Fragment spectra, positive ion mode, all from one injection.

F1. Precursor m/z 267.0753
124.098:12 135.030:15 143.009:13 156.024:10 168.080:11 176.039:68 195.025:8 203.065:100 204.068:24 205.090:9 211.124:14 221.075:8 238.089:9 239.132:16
Ion formula probably C10H16N2NaO3S+. A better scan would help confirm this. It comes off at 25 s.

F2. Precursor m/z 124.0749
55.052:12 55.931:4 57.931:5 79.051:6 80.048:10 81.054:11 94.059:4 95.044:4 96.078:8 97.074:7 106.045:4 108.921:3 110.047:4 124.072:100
Unassigned. It comes off at 38 s.

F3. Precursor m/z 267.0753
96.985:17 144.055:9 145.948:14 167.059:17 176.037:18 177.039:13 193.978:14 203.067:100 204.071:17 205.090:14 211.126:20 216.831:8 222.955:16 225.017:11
Ion formula probably C10H16N2NaO3S+. A better scan would help confirm this. Estimated probability 0.69. It comes off at 32 s.
Chance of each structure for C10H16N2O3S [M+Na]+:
- Cyclo(L-Pro-OMet), C[S+]([O-])CCC1NC(=O)C2CCCN2C1=O (0.26)
- other (0.74)
Peaks:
- 203.067 C10H12NaO3+
- 176.037 C6H10NO3S+
- 167.059 C6H12N2NaS+
- 96.985 C3HN2S+

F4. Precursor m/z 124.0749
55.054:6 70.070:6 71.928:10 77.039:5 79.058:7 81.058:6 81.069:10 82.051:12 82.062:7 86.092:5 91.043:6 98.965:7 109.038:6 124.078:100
Precursor loses HNCO to 81.069. Fragments with one fitting formula: 77.039 C6H5+, 55.054 C4H7+. It comes off at 40 s.

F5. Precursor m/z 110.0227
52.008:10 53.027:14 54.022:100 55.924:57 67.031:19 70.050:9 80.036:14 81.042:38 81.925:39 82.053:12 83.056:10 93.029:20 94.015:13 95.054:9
Ion formula probably C5H4NO2+. This ion alone may not settle the call. Some main peaks are unassigned, so the spectrum may be mixed. It comes off at 31 s.

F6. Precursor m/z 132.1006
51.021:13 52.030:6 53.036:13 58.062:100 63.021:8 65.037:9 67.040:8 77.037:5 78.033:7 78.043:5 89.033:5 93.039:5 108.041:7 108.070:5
Ion formula probably C6H14NO2+. Some main peaks are unassigned, so the spectrum may be mixed. It comes off at 38 s.

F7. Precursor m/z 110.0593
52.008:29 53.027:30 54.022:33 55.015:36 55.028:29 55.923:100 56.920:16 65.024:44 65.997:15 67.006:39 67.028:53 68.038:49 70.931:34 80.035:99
Ion formula C6H8NO+; adduct and structure open. A better scan would help confirm this. Some main peaks are unassigned, so the spectrum may be mixed. It comes off at 26 s.

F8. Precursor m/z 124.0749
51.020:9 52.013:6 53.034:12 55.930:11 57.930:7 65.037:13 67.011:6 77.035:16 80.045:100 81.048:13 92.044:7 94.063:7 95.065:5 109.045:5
Ion formula C7H10NO+; adduct and structure open. Some main peaks are unassigned, so the spectrum may be mixed. It comes off at 36 s.

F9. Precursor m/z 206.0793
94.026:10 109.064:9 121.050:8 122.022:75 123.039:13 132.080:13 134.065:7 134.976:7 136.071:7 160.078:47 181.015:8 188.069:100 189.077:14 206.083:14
Likely formula C11H11NO3 ([M+H]+, ion C11H12NO3+). Estimated probability 0.84. It comes off at 40 s.
Chance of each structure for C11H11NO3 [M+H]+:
- C#CCCC(=O)Nc1c(O)cccc1O (in silico) (0.14)
- 3-[(4-hydroxyanilino)methylidene]oxolan-2-one, O=C1OCCC1=CNc1ccc(O)cc1 (0.05)
- other (0.81)
Peaks:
- 188.069 C11H10NO2+
- 132.080 C9H10N+
- 122.022 C6H4NO2+
- 109.064 C7H9O+

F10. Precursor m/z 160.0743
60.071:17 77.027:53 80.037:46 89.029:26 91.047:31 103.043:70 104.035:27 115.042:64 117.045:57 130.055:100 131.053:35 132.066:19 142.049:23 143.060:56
Ion formula probably C8H11NNaO+. This ion alone may not settle the call. Some main peaks are unassigned, so the spectrum may be mixed. It comes off at 32 s.

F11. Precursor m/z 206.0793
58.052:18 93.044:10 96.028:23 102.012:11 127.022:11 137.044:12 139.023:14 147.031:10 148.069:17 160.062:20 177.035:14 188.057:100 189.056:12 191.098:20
Ion formula probably C11H12NO3+. A better scan would help confirm this. It comes off at 34 s.

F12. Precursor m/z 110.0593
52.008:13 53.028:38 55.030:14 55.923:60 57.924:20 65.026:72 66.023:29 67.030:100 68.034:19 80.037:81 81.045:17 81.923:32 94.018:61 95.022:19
Ion formula C6H8NO+; adduct and structure open. A better scan would help confirm this. Some main peaks are unassigned, so the spectrum may be mixed. It comes off at 27 s.

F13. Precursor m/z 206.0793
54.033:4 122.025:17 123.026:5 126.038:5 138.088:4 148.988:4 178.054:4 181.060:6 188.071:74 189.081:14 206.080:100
Likely formula C11H11NO3 ([M+H]+, ion C11H12NO3+). A better scan would help confirm this. Estimated probability 0.74. It comes off at 40 s.
Peaks:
- 206.080 C11H12NO3+ precursor
- 188.071 C11H10NO2+
- 122.025 C6H4NO2+
- 54.033 C3H4N+

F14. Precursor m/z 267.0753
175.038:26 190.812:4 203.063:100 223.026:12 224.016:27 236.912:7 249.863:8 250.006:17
Ion formula probably C10H16N2NaO3S+. A better scan would help confirm this. It comes off at 27 s.

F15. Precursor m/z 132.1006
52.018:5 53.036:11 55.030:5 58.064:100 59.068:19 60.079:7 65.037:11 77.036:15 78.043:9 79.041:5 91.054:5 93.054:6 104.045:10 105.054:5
Ion formula C6H14NO2+; adduct and structure open. A better scan would help confirm this. Estimated probability 0.97. It comes off at 45 s.
Peaks:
- 65.037 C5H5+
- 60.079 C3H10N+
- 58.064 C3H8N+
- 52.018 C3H2N+

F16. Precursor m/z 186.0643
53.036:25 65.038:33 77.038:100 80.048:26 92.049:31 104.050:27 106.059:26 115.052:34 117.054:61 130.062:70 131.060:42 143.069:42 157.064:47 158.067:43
Fragments with one fitting formula: 117.054 C5H9O3+, 104.050 C7H6N+. It comes off at 46 s.

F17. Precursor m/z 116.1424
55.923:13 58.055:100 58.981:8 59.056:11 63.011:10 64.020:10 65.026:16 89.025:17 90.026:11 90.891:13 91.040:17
Ion formula probably C7H18N+. A better scan would help confirm this. Some main peaks are unassigned, so the spectrum may be mixed. It comes off at 29 s.

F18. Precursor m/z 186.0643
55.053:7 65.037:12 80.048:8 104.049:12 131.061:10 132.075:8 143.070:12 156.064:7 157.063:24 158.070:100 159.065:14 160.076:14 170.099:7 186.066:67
Ion formula probably C10H8N3O+. Estimated probability 0.61. It comes off at 44 s.
Peaks:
- 186.066 C10H8N3O+ precursor
- 158.070 C9H8N3+
- 131.061 C8H7N2+
- 104.049 C7H6N+
- 65.037 C5H5+

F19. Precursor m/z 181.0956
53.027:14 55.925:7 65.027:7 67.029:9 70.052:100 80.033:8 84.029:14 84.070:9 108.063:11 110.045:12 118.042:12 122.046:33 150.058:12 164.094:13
Ion formula probably C9H13N2O2+. A better scan would help confirm this. Estimated probability 0.71. It comes off at 27 s.
Peaks:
- 67.029 C3H3N2+

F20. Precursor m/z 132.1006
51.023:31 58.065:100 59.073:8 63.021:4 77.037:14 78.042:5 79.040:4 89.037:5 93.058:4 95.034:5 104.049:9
Ion formula C6H14NO2+; adduct and structure open. A better scan would help confirm this. Estimated probability 0.97. It comes off at 42 s.
Peaks:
- 58.065 C3H8N+
- 51.023 C4H3+

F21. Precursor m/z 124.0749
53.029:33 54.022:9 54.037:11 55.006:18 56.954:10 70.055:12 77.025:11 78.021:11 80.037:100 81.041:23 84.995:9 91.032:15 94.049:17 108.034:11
Ion formula probably C7H10NO+. A better scan would help confirm this. Some main peaks are unassigned, so the spectrum may be mixed. It comes off at 34 s.

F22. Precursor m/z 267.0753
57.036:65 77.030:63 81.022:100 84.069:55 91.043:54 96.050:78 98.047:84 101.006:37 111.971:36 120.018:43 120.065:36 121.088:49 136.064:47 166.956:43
Ion formula probably C10H16N2NaO3S+. A better scan would help confirm this. Estimated probability 0.69. It comes off at 32 s.
Chance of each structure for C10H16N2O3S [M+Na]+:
- Cyclo(L-Pro-OMet), C[S+]([O-])CCC1NC(=O)C2CCCN2C1=O (0.26)
- other (0.74)
Peaks:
- 120.065 C4H10NO3+
- 101.006 C4H5OS+

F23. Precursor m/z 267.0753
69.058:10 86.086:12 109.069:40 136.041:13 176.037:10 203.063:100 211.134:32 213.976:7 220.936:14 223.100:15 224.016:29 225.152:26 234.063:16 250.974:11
Ion formula probably C10H16N2NaO3S+. A better scan would help confirm this. Some main peaks are unassigned, so the spectrum may be mixed. It comes off at 27 s.

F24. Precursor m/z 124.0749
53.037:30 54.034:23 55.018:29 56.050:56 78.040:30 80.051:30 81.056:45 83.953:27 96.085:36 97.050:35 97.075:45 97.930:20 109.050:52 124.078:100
Fragments with one fitting formula: 80.051 C5H6N+, 56.050 C3H6N+, 55.018 C3H3O+, 54.034 C3H4N+. It comes off at 40 s.

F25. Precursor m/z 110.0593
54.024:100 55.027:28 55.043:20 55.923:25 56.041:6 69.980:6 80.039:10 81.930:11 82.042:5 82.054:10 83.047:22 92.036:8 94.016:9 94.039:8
Ion formula C6H8NO+; adduct and structure open. A better scan would help confirm this. Some main peaks are unassigned, so the spectrum may be mixed. It comes off at 28 s.

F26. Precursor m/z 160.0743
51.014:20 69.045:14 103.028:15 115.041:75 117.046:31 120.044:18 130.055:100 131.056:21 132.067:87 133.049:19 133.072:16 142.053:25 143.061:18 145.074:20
Ion formula probably C10H10NO+. A better scan would help confirm this. Some main peaks are unassigned, so the spectrum may be mixed. It comes off at 32 s.

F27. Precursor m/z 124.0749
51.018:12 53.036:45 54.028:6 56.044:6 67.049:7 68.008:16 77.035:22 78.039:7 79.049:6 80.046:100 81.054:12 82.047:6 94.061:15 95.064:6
Ion formula C7H10NO+; adduct and structure open. A better scan would help confirm this. Some main peaks are unassigned, so the spectrum may be mixed. It comes off at 38 s.

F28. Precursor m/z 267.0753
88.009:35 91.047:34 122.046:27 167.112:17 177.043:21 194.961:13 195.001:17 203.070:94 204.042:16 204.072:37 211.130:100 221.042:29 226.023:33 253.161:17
Ion formula probably C10H16N2NaO3S+. A better scan would help confirm this. Some main peaks are unassigned, so the spectrum may be mixed. It comes off at 32 s.

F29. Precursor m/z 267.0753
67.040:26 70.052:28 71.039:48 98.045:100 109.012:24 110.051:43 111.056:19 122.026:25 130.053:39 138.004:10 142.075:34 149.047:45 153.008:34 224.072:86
Ion formula probably C10H16N2NaO3S+. A better scan would help confirm this. Estimated probability 0.69. It comes off at 25 s.
Chance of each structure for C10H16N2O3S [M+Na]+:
- Cyclo(L-Pro-OMet), C[S+]([O-])CCC1NC(=O)C2CCCN2C1=O (0.26)
- other (0.74)
Peaks:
- 224.072 C9H15NNaO2S+
- 153.008 C4H6N2NaOS+
- 122.026 C3H8NO2S+

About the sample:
Species: Antarctic bacteria
Acquired on: Agilent QTOF
Study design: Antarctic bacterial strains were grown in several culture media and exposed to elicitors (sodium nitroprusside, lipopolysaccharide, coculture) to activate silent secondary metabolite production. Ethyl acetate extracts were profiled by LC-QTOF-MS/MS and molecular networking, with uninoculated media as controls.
Medium: IMA
Treatment: untreated control
Study: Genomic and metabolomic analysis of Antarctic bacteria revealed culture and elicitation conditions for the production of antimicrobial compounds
